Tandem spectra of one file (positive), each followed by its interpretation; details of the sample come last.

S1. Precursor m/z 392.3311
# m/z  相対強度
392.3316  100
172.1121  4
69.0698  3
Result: Best ion formula, uncertain: C28H42N+. (p = 0.69).
Possible structures for C28H41N [M+H]+ (probability): CC(C)C(C)C=CC(C)C1CCC2C3=C(CCC21C)C1(C)CCC(=N)C=C1C=C3 (in silico) 0.12; other 0.88
Assigned peaks: m/z 392.3316 C28H42N+ precursor; m/z 172.1121 C12H14N+; m/z 69.0698 C5H9+

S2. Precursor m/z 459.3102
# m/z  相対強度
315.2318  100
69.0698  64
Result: Composition C28H43O5+; not identified further. This scan alone may not settle the call. (p = 0.95).
Assigned peaks: m/z 315.2318 C21H31O2+; m/z 69.0698 C5H9+

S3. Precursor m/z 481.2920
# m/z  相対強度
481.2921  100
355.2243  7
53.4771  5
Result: Composition C28H42NaO5+; not identified further. This ion alone may not settle the call. (p = 0.95).
Assigned peaks: m/z 481.2921 C28H42NaO5+ precursor; m/z 355.2243 C21H32NaO3+

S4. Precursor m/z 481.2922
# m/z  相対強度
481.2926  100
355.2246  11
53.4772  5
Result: Composition C28H42NaO5+; not identified further. This ion alone may not settle the call. (p = 0.95).
Assigned peaks: m/z 481.2926 C28H42NaO5+ precursor; m/z 355.2246 C21H32NaO3+

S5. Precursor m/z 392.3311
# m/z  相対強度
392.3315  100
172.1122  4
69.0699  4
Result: Best ion formula, uncertain: C28H42N+. (p = 0.69).
Possible structures for C28H41N [M+H]+ (probability): CC(C)C(C)C=CC(C)C1CCC2C3=C(CCC21C)C1(C)CCC(=N)C=C1C=C3 (in silico) 0.12; other 0.88
Assigned peaks: m/z 392.3315 C28H42N+ precursor; m/z 172.1122 C12H14N+; m/z 69.0699 C5H9+

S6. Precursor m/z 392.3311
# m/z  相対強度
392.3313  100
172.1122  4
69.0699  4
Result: Best ion formula, uncertain: C28H42N+. (p = 0.69).
Possible structures for C28H41N [M+H]+ (probability): CC(C)C(C)C=CC(C)C1CCC2C3=C(CCC21C)C1(C)CCC(=N)C=C1C=C3 (in silico) 0.12; other 0.88
Assigned peaks: m/z 392.3313 C28H42N+ precursor; m/z 172.1122 C12H14N+; m/z 69.0699 C5H9+

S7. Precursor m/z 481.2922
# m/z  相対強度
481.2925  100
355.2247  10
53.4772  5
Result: Composition C28H42NaO5+; not identified further. This ion alone may not settle the call. (p = 0.95).
Assigned peaks: m/z 481.2925 C28H42NaO5+ precursor; m/z 355.2247 C21H32NaO3+

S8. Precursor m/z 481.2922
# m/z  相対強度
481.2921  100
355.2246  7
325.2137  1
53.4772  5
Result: Composition C28H42NaO5+; not identified further. This ion alone may not settle the call. (p = 0.95).
Assigned peaks: m/z 481.2921 C28H42NaO5+ precursor; m/z 355.2246 C21H32NaO3+; m/z 325.2137 C20H30NaO2+

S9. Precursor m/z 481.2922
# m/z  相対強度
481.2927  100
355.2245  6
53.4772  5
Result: Composition C28H42NaO5+; not identified further. This ion alone may not settle the call. (p = 0.95).
Assigned peaks: m/z 481.2927 C28H42NaO5+ precursor; m/z 355.2245 C21H32NaO3+

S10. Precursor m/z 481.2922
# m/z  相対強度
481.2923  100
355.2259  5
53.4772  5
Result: Composition C28H42NaO5+; not identified further. This ion alone may not settle the call.

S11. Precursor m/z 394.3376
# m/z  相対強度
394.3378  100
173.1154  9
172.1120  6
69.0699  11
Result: Best ion formula, uncertain: C28H42N+. What was isolated is the M+2 isotope of that ion. (p = 0.66).

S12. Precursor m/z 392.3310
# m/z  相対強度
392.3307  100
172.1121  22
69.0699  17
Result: Best ion formula, uncertain: C28H42N+. (p = 0.69).
Possible structures for C28H41N [M+H]+ (probability): CC(C)C(C)C=CC(C)C1CCC2C3=C(CCC21C)C1(C)CCC(=N)C=C1C=C3 (in silico) 0.12; other 0.88
Assigned peaks: m/z 392.3307 C28H42N+ precursor; m/z 172.1121 C12H14N+; m/z 69.0699 C5H9+

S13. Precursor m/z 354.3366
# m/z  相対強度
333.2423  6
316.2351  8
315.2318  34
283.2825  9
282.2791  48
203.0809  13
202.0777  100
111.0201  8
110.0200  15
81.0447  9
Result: Composition C22H44NO2+; not identified further. This scan alone may not settle the call. Much of the strong signal is not assigned to this ion.

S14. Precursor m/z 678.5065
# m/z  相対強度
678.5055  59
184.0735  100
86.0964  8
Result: C36H73NO8P+; most likely C36H72NO8P as [M+H]+. No structure assigned. (p = 1.00).
Assigned peaks: m/z 678.5055 C36H73NO8P+ precursor; m/z 184.0735 C5H15NO4P+; m/z 86.0964 C5H12N+

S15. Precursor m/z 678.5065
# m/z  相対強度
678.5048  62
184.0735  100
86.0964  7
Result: C36H73NO8P+; most likely C36H72NO8P as [M+H]+. No structure assigned. (p = 1.00).
Assigned peaks: m/z 678.5048 C36H73NO8P+ precursor; m/z 184.0735 C5H15NO4P+; m/z 86.0964 C5H12N+
